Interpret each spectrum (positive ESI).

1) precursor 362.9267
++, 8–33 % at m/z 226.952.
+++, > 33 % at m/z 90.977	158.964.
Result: Reads as inorganic or metal-containing ion. Estimated probability 0.80. Eluted at 7.5 min.

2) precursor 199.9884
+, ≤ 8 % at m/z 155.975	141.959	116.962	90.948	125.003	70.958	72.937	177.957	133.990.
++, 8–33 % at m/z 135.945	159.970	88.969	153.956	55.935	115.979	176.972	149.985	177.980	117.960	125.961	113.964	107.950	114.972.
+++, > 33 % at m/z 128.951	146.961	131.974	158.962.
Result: Reads as inorganic or metal-containing ion. Estimated probability 0.80. Eluted at 7.8 min.

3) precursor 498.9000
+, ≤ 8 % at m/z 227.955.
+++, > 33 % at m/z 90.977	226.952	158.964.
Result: Probably not a sample metabolite as such: salt cluster ion, C7H3O10F6Na6+. Estimated probability 0.96. Eluted at 7.6 min.

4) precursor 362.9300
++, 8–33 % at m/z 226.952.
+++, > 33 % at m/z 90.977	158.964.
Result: Probably not a sample metabolite as such: salt cluster ion, C2H9O10SNa6+. Estimated probability 0.97. Eluted at 7.6 min.

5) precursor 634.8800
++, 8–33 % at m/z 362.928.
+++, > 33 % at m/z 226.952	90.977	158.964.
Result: Reads as inorganic or metal-containing ion. Estimated probability 0.80. Eluted at 7.6 min.

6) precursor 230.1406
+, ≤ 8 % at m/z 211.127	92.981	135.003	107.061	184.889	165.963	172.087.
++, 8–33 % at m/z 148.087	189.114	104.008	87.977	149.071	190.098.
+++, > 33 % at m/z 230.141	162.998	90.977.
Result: Ion formula C12H16N5+; adduct and structure open. A better scan would help confirm this. Some main peaks are unassigned, so the spectrum may be mixed. Eluted at 7.5 min.

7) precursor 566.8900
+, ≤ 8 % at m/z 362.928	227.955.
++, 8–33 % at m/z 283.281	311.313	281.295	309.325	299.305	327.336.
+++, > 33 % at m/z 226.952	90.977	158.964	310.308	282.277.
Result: Probably not a sample metabolite as such: salt cluster ion, C8O8F12Na5+. Estimated probability 0.82. Eluted at 7.5 min.

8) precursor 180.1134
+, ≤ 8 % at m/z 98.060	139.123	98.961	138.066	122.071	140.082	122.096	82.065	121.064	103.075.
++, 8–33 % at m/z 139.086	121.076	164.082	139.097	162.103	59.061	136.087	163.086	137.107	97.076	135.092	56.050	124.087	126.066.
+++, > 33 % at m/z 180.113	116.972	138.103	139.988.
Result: Likely formula C9H13N3O ([M+H]+, ion C9H14N3O+). Estimated probability 0.73. Eluted at 7.5 min.
Peak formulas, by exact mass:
56.050: C3H6N+
59.061: C2H7N2+
82.065: C5H8N+
97.076: C5H9N2+
98.060: C5H8NO+
121.064: C8H9O+
121.076: C7H9N2+
122.071: C6H8N3+
122.096: C8H12N+
124.087: C6H10N3+
126.066: C5H8N3O+
135.092: C8H11N2+
136.087: C7H10N3+
137.107: C8H13N2+
138.066: C6H8N3O+
138.103: C7H12N3+
139.086: C7H11N2O+
140.082: C6H10N3O+
162.103: C9H12N3+
163.086: C9H11N2O+
164.082: C8H10N3O+
180.113: C9H14N3O+ (precursor)

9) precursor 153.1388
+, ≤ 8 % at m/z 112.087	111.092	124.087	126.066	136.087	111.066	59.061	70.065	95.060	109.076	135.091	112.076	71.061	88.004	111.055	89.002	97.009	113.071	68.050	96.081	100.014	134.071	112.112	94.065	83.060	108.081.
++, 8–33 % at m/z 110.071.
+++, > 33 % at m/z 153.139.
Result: Best ion formula, uncertain: C9H17N2+. Eluted at 7.6 min.

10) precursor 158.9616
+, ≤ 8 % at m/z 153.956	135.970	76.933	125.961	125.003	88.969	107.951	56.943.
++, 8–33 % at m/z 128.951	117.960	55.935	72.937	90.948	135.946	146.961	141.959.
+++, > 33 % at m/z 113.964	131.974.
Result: Reads as inorganic or metal-containing ion. Estimated probability 0.80. Eluted at 7.8 min.

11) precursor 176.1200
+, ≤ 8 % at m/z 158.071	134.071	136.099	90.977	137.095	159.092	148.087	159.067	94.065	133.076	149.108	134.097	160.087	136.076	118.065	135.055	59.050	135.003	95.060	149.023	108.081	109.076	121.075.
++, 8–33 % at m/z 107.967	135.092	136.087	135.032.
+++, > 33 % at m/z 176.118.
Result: Best ion formula, uncertain: C10H14N3+. Estimated probability 0.88. Eluted at 7.6 min.
Peak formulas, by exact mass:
94.065: C6H8N+
95.060: C5H7N2+
108.081: C7H10N+
109.076: C6H9N2+
118.065: C8H8N+
121.075: C7H9N2+
133.076: C8H9N2+
134.071: C7H8N3+
134.097: C9H12N+
135.092: C8H11N2+
136.087: C7H10N3+
136.099: C8H12N2+•
137.095: C7H11N3+•
148.087: C8H10N3+
149.108: C9H13N2+
159.092: C10H11N2+
160.087: C9H10N3+
176.118: C10H14N3+ (precursor)

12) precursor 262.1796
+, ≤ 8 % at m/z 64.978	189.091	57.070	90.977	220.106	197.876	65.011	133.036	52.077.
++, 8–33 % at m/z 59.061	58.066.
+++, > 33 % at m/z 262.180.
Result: Ion formula C16H24NO2+; adduct and structure open. A better scan would help confirm this. Eluted at 7.6 min.

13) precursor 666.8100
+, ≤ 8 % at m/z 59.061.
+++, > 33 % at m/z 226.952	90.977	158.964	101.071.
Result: Reads as inorganic or metal-containing ion. Estimated probability 0.80. Eluted at 7.5 min.

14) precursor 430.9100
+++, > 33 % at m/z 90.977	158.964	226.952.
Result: Reads as inorganic or metal-containing ion. Estimated probability 0.80. Eluted at 7.6 min.

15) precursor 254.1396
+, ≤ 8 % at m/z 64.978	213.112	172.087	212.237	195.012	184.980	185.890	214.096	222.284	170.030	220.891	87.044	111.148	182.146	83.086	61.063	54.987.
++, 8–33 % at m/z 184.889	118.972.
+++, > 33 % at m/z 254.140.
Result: Best ion formula, uncertain: C13H20NO4+. The call may need more than this one scan. Eluted at 7.6 min.

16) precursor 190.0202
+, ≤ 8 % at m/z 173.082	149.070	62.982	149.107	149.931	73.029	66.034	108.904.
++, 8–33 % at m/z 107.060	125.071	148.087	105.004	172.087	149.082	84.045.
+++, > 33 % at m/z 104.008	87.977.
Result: Formula: undetermined. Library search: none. Eluted at 7.5 min.

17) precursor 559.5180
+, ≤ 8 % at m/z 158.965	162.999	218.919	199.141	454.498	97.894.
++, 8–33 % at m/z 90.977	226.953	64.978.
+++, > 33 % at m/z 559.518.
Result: Reads as inorganic or metal-containing ion. Estimated probability 0.80. Eluted at 7.5 min.

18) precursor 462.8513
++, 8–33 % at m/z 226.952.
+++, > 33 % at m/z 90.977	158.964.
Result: Probably not a sample metabolite as such: salt cluster ion, C4H8O10Cl2Na6K+. Estimated probability 0.87. Eluted at 7.6 min.

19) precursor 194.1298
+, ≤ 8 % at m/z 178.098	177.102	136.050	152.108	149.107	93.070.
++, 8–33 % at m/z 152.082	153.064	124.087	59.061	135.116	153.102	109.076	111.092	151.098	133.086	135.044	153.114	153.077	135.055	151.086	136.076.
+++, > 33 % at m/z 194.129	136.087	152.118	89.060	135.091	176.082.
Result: Best ion formula, uncertain: C10H16N3O+. A better scan would help confirm this. Estimated probability 0.87. Eluted at 7.5 min.
Peak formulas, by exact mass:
59.061: C2H7N2+
93.070: C7H9+
109.076: C6H9N2+
111.092: C6H11N2+
124.087: C6H10N3+
135.055: C7H7N2O+
135.091: C8H11N2+
136.076: C8H10NO+
136.087: C7H10N3+
149.107: C9H13N2+
151.086: C8H11N2O+
151.098: C9H13NO+•
152.082: C7H10N3O+
152.108: C9H14NO+
152.118: C8H14N3+
153.102: C8H13N2O+
177.102: C10H13N2O+
178.098: C9H12N3O+
194.129: C10H16N3O+ (precursor)

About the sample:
Sample origin: Rattus norvegicus
MS platform: Q Exactive
Material: feces
Title: ONR RatStudy
Repository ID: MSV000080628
